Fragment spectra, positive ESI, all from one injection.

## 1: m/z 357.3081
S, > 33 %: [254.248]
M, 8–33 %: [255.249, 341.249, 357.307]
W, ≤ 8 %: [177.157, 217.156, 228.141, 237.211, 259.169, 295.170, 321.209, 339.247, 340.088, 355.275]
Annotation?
Main product ions: 254.248 C16H32NO+, 217.156 C10H21N2O3+. Ion C20H41N2O3+, likely [M+H]+ of C20H40N2O3; structure open. Confidence 0.79. Retention time: 297 s.
Ranked candidates for C20H40N2O3 [M+H]+: carboxymethyl-dimethyl-[3-(tridecanoylamino)propyl]azanium, CCCCCCCCCCCCC(=O)NCCC[N+](C)(C)CC(=O)[O-]: 0.19 | CCCCCCCCCCCCCC(=O)NCC[N+](C)(C)CC(=O)[O-] (in silico): 0.04 | other: 0.77

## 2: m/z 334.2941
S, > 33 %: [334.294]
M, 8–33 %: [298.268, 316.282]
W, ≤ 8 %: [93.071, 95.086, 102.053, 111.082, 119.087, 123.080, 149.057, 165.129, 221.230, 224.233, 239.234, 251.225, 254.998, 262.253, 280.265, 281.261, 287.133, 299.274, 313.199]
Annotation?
Precursor loses H2O to 316.282. Fragment formulas: 316.282 C18H38NO3+, 280.265 C18H34NO+, 95.086 C7H11+. Ion formula probably C18H40NO4+. Retention time: 296 s.

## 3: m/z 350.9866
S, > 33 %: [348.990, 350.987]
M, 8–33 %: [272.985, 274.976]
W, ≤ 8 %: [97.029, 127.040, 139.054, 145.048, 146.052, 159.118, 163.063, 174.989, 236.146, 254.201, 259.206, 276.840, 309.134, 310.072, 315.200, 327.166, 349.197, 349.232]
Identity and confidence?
Ion formula probably C10H13KN2NaO4S2+. This ion alone may not settle the call. Retention time: 297 s.

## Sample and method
Organism: Homo sapiens
Acquired on: maXis
Preparation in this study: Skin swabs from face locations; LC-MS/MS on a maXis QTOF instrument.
Sample: material: facial skin swab; time: end of washout, week 4; treatment: no cleanser (washout, water only)
Project: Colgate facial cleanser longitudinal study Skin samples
